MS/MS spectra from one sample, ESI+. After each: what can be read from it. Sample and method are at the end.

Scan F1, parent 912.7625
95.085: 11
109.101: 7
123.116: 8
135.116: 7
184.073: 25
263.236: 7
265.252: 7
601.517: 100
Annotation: Tentative composition C57H102NO7+. Observed at 26.4 min.
Peaks:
- 95.085 = C7H11+
- 109.101 = C8H13+
- 123.116 = C9H15+
- 135.116 = C10H15+
- 184.073 = C9H12O4+•
- 263.236 = C18H31O+
- 265.252 = C18H33O+
- 601.517 = C39H69O4+

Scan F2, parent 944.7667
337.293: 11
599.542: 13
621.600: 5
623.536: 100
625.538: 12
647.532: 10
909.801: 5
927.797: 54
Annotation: Tentative composition C61H102NO6+. Observed at 26.6 min.
Peaks:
- 599.542 = C43H69N+•
- 623.536 = C42H71O3+

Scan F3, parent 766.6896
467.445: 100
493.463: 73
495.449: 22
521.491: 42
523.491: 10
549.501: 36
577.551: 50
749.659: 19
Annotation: Composition C47H92NO6+; not identified further. A better scan would help confirm this. Observed at 26.7 min.

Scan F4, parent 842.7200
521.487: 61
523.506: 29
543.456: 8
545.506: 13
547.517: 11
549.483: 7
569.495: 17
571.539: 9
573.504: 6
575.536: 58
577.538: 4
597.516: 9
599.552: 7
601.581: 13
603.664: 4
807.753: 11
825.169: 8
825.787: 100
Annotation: Tentative composition C53H96NO6+. Much of the strong signal is not assigned to this ion. Observed at 26.7 min.

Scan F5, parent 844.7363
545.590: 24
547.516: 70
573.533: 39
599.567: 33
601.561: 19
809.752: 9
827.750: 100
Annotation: Tentative composition C53H98NO6+. Observed at 26.8 min.

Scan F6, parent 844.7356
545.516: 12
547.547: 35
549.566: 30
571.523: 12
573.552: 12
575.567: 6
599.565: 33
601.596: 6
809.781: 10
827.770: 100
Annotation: Tentative composition C53H98NO6+. A better scan would help confirm this. Observed at 26.9 min.

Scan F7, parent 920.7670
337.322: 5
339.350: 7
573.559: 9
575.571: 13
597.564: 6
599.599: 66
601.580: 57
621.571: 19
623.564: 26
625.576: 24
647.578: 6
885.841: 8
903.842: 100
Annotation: Tentative composition C59H102NO6+. Class: Glycerolipids. (p = 0.88). Observed at 26.9 min.
Peaks:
- 573.559 = C39H73O2+
- 599.599 = C41H77NO+•
- 601.580 = C40H75NO2+•
- 623.564 = C42H73NO2+•
- 625.576 = C39H77O5+

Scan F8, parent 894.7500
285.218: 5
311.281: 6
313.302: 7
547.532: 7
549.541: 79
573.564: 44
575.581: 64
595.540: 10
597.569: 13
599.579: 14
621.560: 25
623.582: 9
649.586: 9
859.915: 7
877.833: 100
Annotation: Tentative composition C57H100NO6+. Observed at 26.9 min.

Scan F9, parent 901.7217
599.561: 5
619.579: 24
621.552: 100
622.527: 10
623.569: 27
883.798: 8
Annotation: Composition C57H98NaO6+; not identified further. A better scan would help confirm this. Observed at 27.0 min.

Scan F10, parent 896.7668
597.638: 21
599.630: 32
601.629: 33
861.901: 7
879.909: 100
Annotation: Tentative composition C57H102NO6+. Much of the strong signal is not assigned to this ion. Observed at 27.0 min.

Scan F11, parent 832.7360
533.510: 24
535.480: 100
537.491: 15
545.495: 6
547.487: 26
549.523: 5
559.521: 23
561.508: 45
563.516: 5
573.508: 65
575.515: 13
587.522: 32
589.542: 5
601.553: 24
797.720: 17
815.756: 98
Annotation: Composition C52H98NO6+; not identified further. A better scan would help confirm this. Observed at 27.0 min.

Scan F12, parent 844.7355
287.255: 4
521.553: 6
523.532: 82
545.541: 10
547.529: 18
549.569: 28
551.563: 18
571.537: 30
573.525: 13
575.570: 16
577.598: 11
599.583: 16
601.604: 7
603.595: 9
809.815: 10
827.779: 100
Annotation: Tentative composition C53H98NO6+. Observed at 27.1 min.

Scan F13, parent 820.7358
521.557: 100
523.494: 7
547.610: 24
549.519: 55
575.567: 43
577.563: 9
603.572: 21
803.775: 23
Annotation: Tentative composition C51H98NO6+. Observed at 27.2 min.

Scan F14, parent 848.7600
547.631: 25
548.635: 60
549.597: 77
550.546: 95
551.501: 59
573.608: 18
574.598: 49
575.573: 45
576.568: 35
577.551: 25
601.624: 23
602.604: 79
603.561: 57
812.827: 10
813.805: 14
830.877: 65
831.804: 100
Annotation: Tentative composition C53H100NO6+. The selected precursor is its M+2 isotope peak. Observed at 27.3 min.

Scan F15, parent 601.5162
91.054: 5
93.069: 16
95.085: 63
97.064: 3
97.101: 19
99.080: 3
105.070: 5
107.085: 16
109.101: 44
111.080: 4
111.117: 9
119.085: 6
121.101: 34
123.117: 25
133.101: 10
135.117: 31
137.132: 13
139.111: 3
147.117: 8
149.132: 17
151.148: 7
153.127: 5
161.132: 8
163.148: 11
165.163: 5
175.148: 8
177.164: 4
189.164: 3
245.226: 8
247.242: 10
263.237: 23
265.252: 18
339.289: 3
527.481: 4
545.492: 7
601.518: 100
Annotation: Tentative composition C39H69O4+. (p = 0.85). Observed at 27.3 min.
Peaks:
- 91.054 = C7H7+
- 93.069 = C7H9+
- 95.085 = C7H11+
- 97.064 = C6H9O+
- 97.101 = C7H13+
- 99.080 = C6H11O+
- 105.070 = C8H9+
- 107.085 = C8H11+
- 109.101 = C8H13+
- 111.080 = C7H11O+
- 111.117 = C8H15+
- 119.085 = C9H11+
- 121.101 = C9H13+
- 123.117 = C9H15+
- 133.101 = C10H13+
- 135.117 = C10H15+
- 137.132 = C10H17+
- 139.111 = C9H15O+
- 147.117 = C11H15+
- 149.132 = C11H17+
- 151.148 = C11H19+
- 153.127 = C10H17O+
- 161.132 = C12H17+
- 163.148 = C12H19+
- 165.163 = C12H21+
- 175.148 = C13H19+
- 177.164 = C13H21+
- 189.164 = C14H21+
- 245.226 = C18H29+
- 247.242 = C18H31+
- 263.237 = C18H31O+
- 265.252 = C18H33O+
- 339.289 = C21H39O3+
- 527.481 = C36H63O2+ (loss of C3H6O2)
- 545.492 = C36H65O3+ (loss of C3H4O)
- 601.518 = C39H69O4+ precursor

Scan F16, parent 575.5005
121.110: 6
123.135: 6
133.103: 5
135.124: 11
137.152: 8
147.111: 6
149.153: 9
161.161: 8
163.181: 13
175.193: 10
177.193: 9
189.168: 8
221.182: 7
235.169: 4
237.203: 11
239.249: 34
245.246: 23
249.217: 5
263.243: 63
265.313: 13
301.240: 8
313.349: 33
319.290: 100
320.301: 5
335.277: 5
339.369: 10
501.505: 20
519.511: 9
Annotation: Composition C37H67O4+; not identified further. A better scan would help confirm this. Observed at 27.3 min.

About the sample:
Sample origin: Homo sapiens
Mass spectrometer: LTQ Velos ETD
Study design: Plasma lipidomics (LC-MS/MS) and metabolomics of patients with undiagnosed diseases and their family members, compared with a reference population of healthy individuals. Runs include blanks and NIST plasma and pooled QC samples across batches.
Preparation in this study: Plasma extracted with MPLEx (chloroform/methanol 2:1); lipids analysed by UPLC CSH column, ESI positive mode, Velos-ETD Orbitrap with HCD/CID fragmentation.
Material: blood plasma
Method: LC-MS/MS lipidomics, positive mode
Title: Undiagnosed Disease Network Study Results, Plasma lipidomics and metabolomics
